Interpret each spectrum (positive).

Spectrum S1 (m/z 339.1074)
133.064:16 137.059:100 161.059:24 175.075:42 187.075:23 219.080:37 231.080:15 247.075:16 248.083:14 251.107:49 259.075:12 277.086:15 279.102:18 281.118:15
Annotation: By mass alone: 137.059 C8H9O2+. Observed at 9.6 min.

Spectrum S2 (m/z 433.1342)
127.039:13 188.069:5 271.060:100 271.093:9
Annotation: Tentatively Licoagroside B, Cc1occc(=O)c1OC1OC(COC(=O)CC(C)(O)CC(=O)O)C(O)C(O)C1O or a related isomer (C18H24O12, [M+H]+). This scan alone may not settle the call. (p = 0.69). Observed at 9.5 min.
Possible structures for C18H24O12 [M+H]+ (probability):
- Licoagroside B, Cc1occc(=O)c1OC1OC(COC(=O)CC(C)(O)CC(=O)O)C(O)C(O)C1O, p=33%
- something else, p=67%
Peaks:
- 271.060: C15H11O5+ (C3H14O7 lost)
- 127.039: C6H7O3+

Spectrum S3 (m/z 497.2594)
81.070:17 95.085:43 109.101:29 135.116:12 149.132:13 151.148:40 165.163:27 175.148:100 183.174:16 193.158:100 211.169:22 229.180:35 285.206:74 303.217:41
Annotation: C22H41O12+; most likely C22H40O12 as [M+H]+. No structure assigned. (p = 0.86). Observed at 9.8 min.
Peaks:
- 285.206: C16H29O4+
- 229.180: C13H25O3+
- 211.169: C13H23O2+
- 193.158: C13H21O+
- 183.174: C12H23O+
- 175.148: C13H19+
- 165.163: C12H21+
- 151.148: C11H19+
- 149.132: C11H17+
- 135.116: C10H15+
- 109.101: C8H13+
- 95.085: C7H11+
- 81.070: C6H9+

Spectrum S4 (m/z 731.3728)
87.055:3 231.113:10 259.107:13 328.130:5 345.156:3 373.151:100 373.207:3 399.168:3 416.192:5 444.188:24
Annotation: C34H51N8O10+; most likely C34H50N8O10 as [M+H]+. No structure assigned. (p = 0.75). Observed at 9.7 min.
Possible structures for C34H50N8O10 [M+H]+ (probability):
- CC(NC(=O)C(C)NC(=O)C(CC(N)=O)NC(=O)C(Cc1ccccc1)NC(=O)C1CCC(=O)N1)C(=O)NC(C(=O)NC(C(=O)O)C(C)C)C(C)C (in silico), p=11%
- something else, p=89%
Peaks:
- 444.188: C23H28N2O7+•
- 416.192: C20H26N5O5+
- 328.130: C18H14N7+
- 259.107: C14H15N2O3+
- 231.113: C13H15N2O2+

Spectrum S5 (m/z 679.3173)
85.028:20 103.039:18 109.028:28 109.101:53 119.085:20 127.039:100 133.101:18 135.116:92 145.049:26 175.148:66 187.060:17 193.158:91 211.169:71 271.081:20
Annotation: C31H51O16+; most likely C31H50O16 as [M+H]+. No structure assigned. (p = 0.89). Observed at 9.5 min.
Peaks:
- 271.081: C12H15O7+
- 211.169: C13H23O2+
- 193.158: C13H21O+
- 187.060: C8H11O5+
- 175.148: C13H19+
- 145.049: C6H9O4+
- 135.116: C10H15+
- 133.101: C10H13+
- 127.039: C6H7O3+
- 119.085: C9H11+
- 109.101: C8H13+
- 109.028: C6H5O2+
- 103.039: C4H7O3+
- 85.028: C4H5O2+

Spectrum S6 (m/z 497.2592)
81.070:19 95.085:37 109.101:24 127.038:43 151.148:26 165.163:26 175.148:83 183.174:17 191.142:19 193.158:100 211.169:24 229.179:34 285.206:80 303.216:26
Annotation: C22H41O12+; most likely C22H40O12 as [M+H]+. No structure assigned. (p = 0.77). Observed at 9.4 min.
Peaks:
- 303.216: C16H31O5+ (C6H10O7 lost)
- 285.206: C16H29O4+
- 229.179: C13H25O3+
- 211.169: C13H23O2+
- 193.158: C13H21O+
- 191.142: C13H19O+
- 183.174: C12H23O+
- 175.148: C13H19+
- 165.163: C12H21+
- 151.148: C11H19+
- 127.038: C6H7O3+
- 109.101: C8H13+
- 95.085: C7H11+
- 81.070: C6H9+

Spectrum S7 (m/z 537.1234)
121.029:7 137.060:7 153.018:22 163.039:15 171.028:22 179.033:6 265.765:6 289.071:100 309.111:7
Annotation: Tentatively O=C(O)CC(=O)OCC1OC(Oc2cc(O)c3c(c2)OC(c2ccc(O)c(O)c2)CC3=O)C(O)C(O)C1O or a related isomer (C24H24O14, [M+H]+). (p = 0.53). Observed at 9.8 min.
Possible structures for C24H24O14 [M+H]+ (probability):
- O=C(O)CC(=O)OCC1OC(Oc2cc(O)c3c(c2)OC(c2ccc(O)c(O)c2)CC3=O)C(O)C(O)C1O, p=45%
- O=C(O)CC(=O)OCC1OC(Oc2ccc3c(c2O)OC(c2ccc(O)c(O)c2)CC3=O)C(O)C(O)C1O (in silico), p=5%
- O=C(O)CC(=O)OCC1OC(Oc2ccc(C3CC(=O)c4c(O)cc(O)cc4O3)cc2O)C(O)C(O)C1O (in silico), p=3%
- something else, p=47%
Peaks:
- 309.111: C19H17O4+
- 289.071: C15H13O6+
- 179.033: C9H7O4+
- 171.028: C7H7O5+
- 163.039: C9H7O3+
- 153.018: C7H5O4+
- 137.060: C8H9O2+
- 121.029: C7H5O2+

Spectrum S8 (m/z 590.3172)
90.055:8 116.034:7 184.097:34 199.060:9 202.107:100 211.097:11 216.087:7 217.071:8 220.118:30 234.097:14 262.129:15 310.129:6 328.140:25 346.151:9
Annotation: By mass alone: 116.034 C4H6NO3+, 90.055 C3H8NO2+. Observed at 9.4 min.

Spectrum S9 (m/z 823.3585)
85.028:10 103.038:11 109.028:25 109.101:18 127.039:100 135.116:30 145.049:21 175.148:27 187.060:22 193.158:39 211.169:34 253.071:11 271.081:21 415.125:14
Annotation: By mass alone: 145.049 C6H9O4+, 135.116 C10H15+, 127.039 C6H7O3+, 109.101 C8H13+, 109.028 C6H5O2+, 103.038 C4H7O3+, 85.028 C4H5O2+. Observed at 9.3 min.

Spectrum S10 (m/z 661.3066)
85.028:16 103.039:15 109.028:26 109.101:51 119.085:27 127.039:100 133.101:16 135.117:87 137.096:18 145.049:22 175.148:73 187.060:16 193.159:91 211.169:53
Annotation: C31H49O15+; most likely C31H48O15 as [M+H]+. No structure assigned. (p = 0.81). Observed at 9.5 min.
Peaks:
- 211.169: C13H23O2+
- 193.159: C13H21O+
- 187.060: C8H11O5+
- 175.148: C13H19+
- 145.049: C6H9O4+
- 137.096: C9H13O+
- 135.117: C10H15+
- 133.101: C10H13+
- 127.039: C6H7O3+
- 119.085: C9H11+
- 109.101: C8H13+
- 109.028: C6H5O2+
- 103.039: C4H7O3+
- 85.028: C4H5O2+

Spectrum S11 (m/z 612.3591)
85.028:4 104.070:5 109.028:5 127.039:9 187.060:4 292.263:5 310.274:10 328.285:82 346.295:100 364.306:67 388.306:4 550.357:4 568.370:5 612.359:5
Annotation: C28H54NO13+; most likely C28H53NO13 as [M+H]+. No structure assigned. Observed at 9.8 min.

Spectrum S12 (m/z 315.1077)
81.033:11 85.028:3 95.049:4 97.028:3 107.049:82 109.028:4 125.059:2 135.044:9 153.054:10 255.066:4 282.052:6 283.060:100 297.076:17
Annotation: Ion formula C14H19O8+; adduct and structure open. Much of the strong signal is not assigned to this ion. Observed at 9.3 min.

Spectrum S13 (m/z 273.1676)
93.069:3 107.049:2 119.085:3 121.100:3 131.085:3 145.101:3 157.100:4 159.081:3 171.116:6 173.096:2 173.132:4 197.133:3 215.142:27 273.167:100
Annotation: By mass alone: 173.132 C13H17+, 171.116 C13H15+, 157.100 C12H13+, 145.101 C11H13+, 131.085 C10H11+, 119.085 C9H11+, 93.069 C7H9+. Observed at 9.4 min.

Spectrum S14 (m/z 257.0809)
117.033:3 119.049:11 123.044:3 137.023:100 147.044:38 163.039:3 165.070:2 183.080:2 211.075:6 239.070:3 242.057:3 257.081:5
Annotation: [M+H]+ of C15H12O4; probably isoliquiritigenin, O=C(C=Cc1ccc(O)cc1)c1ccc(O)cc1O or a near isomer. (p = 0.87). Observed at 9.5 min.
Possible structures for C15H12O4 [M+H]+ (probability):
- isoliquiritigenin, O=C(C=Cc1ccc(O)cc1)c1ccc(O)cc1O, p=30%
- Liquiritigenin, O=C1CC(c2ccc(O)cc2)Oc2cc(O)ccc21, p=12%
- something else, p=58%
Peaks:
- 257.081: precursor
- 211.075: C14H11O2+ (CH2O2 lost)
- 147.044: C9H7O2+ (C6H6O2 lost)
- 137.023: C7H5O3+ (C8H8O lost)
- 119.049: C8H7O+ (C7H6O3 lost)

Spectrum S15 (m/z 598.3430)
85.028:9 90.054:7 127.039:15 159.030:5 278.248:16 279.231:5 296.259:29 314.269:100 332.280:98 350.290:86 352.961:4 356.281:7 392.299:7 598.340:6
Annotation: C27H52NO13+; most likely C27H51NO13 as [M+H]+. No structure assigned. (p = 0.81). Observed at 9.7 min.
Peaks:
- 598.340: precursor
- 392.299: C20H42NO6+
- 350.290: C18H40NO5+
- 332.280: C18H38NO4+
- 314.269: C18H36NO3+
- 279.231: C18H31O2+
- 278.248: C18H32NO+
- 127.039: C6H7O3+
- 90.054: C3H8NO2+
- 85.028: C4H5O2+

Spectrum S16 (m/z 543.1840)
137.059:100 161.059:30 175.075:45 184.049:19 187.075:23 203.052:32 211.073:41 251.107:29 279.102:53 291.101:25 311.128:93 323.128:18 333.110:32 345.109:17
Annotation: Tentatively COc1cc(C2Oc3c(OC)cc(C=CCOC4OC(CO)C(O)C(O)C4O)cc3C2CO)ccc1O or a related isomer (C26H32O11, [M+Na]+). Class: 2-arylbenzofuran flavonoids. (p = 0.52). Observed at 9.5 min.
Possible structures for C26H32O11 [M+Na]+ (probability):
- COc1cc(C2Oc3c(OC)cc(C=CCOC4OC(CO)C(O)C(O)C4O)cc3C2CO)ccc1O, p=35%
- Dehydrodiconiferyl alcohol 4-O-beta-D-glucopyranoside, COc1cc(C2Oc3c(OC)cc(C=CCO)cc3C2CO)ccc1OC1OC(CO)C(O)C(O)C1O, p=8%
- something else, p=57%
Peaks:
- 345.109: C20H18NaO4+ (C6H14O7 lost)
- 311.128: C19H19O4+
- 291.101: C19H15O3+
- 279.102: C18H15O3+
- 251.107: C17H15O2+
- 211.073: C12H12NaO2+
- 203.052: C6H12NaO6+
- 187.075: C12H11O2+
- 184.049: C10H9NaO2+•
- 175.075: C11H11O2+
- 161.059: C10H9O2+
- 137.059: C8H9O2+

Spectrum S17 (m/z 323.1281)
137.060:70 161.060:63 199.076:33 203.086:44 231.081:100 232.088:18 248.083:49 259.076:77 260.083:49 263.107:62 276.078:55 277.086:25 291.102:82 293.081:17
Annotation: Ion formula C20H19O4+; adduct and structure open. Observed at 9.5 min.

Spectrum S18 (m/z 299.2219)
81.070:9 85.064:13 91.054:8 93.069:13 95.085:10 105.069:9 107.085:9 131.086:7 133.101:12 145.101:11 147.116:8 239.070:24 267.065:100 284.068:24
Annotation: Tentative composition C17H31O4+. This spectrum alone may not be enough to confirm it. Much of the strong signal is not assigned to this ion. Observed at 9.4 min.

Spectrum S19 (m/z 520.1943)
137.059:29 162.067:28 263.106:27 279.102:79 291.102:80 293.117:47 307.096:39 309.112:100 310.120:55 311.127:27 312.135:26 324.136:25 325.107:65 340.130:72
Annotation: Tentative formulas, best first: C22H35NO11P+ (96% of fragment height); C27H31NNaO8+ (96% of fragment height). Mass differences fit C6H12O6 to 340.130. By mass alone: 137.059 C8H9O2+. Observed at 9.5 min.

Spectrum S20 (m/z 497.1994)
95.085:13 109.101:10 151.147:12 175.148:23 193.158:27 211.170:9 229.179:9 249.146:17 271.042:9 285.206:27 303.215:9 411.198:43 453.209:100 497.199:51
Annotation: Tentative composition C22H34NaO11+. (p = 0.74). Observed at 9.3 min.
Peaks:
- 497.199: precursor
- 453.209: C21H34NaO9+ (CO2 lost)
- 411.198: C19H32NaO8+ (C3H2O3 lost)
- 303.215: C16H31O5+ (C6H3NaO6 lost)
- 285.206: C16H29O4+
- 271.042: C9H12NaO8+
- 249.146: C13H22NaO3+
- 229.179: C13H25O3+
- 211.170: C13H23O2+
- 193.158: C13H21O+
- 175.148: C13H19+
- 151.147: C11H19+
- 109.101: C8H13+
- 95.085: C7H11+

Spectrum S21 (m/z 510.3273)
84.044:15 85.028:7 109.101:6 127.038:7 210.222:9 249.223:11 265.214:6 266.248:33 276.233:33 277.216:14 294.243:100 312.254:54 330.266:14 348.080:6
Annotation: C24H48NO10+; most likely C24H47NO10 as [M+H]+. No structure assigned. Observed at 9.6 min.

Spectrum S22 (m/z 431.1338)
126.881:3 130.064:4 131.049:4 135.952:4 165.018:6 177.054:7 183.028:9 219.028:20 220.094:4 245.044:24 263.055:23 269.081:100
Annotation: Tentatively Ononin, COc1ccc(-c2coc3cc(OC4OC(CO)C(O)C(O)C4O)ccc3c2=O)cc1 or a related isomer (C22H22O9, [M+H]+). (p = 0.65). Observed at 9.7 min.
Possible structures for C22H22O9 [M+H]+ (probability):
- Ononin, COc1ccc(-c2coc3cc(OC4OC(CO)C(O)C(O)C4O)ccc3c2=O)cc1, p=17%
- something else, p=83%
Peaks:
- 269.081: C16H13O4+ (C6H10O5 lost)
- 245.044: C13H9O5+ (C9H14O4 lost)
- 219.028: C11H7O5+
- 183.028: C8H7O5+
- 177.054: C10H9O3+
- 165.018: C8H5O4+
- 131.049: C9H7O+

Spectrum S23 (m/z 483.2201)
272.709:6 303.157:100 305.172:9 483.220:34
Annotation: Ion formula C22H36NaO10+; adduct and structure open. This scan alone may not settle the call. Observed at 9.7 min.

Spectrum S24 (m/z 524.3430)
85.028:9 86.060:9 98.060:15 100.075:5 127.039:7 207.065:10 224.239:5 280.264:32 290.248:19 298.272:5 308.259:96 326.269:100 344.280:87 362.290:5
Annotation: C25H50NO10+; most likely C25H49NO10 as [M+H]+. No structure assigned. Observed at 9.7 min.

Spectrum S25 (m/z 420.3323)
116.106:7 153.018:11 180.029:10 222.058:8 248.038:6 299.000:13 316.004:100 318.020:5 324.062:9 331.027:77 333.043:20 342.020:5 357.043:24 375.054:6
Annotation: Ion formula C22H46NO6+; adduct and structure open. This scan alone may not settle the call. Much of the strong signal is not assigned to this ion. Observed at 9.6 min.

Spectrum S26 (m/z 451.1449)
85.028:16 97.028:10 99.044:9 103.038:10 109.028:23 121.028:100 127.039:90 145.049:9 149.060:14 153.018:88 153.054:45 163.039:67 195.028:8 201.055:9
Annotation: C18H27O13+; most likely C18H26O13 as [M+H]+. No structure assigned. This scan alone may not settle the call. (p = 0.82). Observed at 9.4 min.
Peaks:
- 201.055: C12H9O3+
- 195.028: C9H7O5+
- 163.039: C9H7O3+
- 153.054: C8H9O3+
- 153.018: C7H5O4+
- 149.060: C9H9O2+
- 145.049: C6H9O4+
- 127.039: C6H7O3+
- 121.028: C7H5O2+
- 109.028: C6H5O2+
- 103.038: C4H7O3+
- 99.044: C5H7O2+
- 97.028: C5H5O2+
- 85.028: C4H5O2+

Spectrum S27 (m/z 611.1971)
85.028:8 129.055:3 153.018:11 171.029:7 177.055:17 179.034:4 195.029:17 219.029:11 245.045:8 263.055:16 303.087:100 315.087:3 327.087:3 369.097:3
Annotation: Tentatively Hesperidin, COc1ccc(C2CC(=O)c3c(O)cc(OC4OC(COC5OC(C)C(O)C(O)C5O)C(O)C(O)C4O)cc3O2)cc1O or a related isomer (C28H34O15, [M+H]+). Observed at 9.6 min.

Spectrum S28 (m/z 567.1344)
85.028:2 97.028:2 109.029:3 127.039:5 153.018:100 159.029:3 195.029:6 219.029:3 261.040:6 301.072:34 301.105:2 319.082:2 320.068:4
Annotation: Tentative composition C25H27O15+. Another ion of the same compound would help confirm this. (p = 0.57). Observed at 9.8 min.
Peaks:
- 195.029: C9H7O5+
- 153.018: C7H5O4+
- 127.039: C6H7O3+

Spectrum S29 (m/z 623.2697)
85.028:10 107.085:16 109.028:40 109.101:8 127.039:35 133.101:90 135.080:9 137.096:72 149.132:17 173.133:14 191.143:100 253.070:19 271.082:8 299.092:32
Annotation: Tentative composition C31H43O13+. (p = 0.51). Observed at 9.4 min.
Peaks:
- 253.070: C12H13O6+
- 191.143: C13H19O+
- 173.133: C13H17+
- 149.132: C11H17+
- 137.096: C9H13O+
- 135.080: C9H11O+
- 133.101: C10H13+
- 127.039: C6H7O3+
- 109.101: C8H13+
- 109.028: C6H5O2+
- 107.085: C8H11+
- 85.028: C4H5O2+

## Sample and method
Sample origin: Sorghum bicolor
Mass spectrometer: Orbitrap Fusion
Study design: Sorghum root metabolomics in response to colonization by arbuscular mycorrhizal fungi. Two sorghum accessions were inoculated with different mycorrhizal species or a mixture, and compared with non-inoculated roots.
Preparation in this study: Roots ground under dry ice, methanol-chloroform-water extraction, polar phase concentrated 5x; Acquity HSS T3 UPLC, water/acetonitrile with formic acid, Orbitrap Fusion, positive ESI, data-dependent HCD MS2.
Sample: method: HSS T3 reversed-phase LC, positive ESI, Orbitrap Fusion; strain: accession PI29; material: root
Title: Sorghum Root Metabolomics
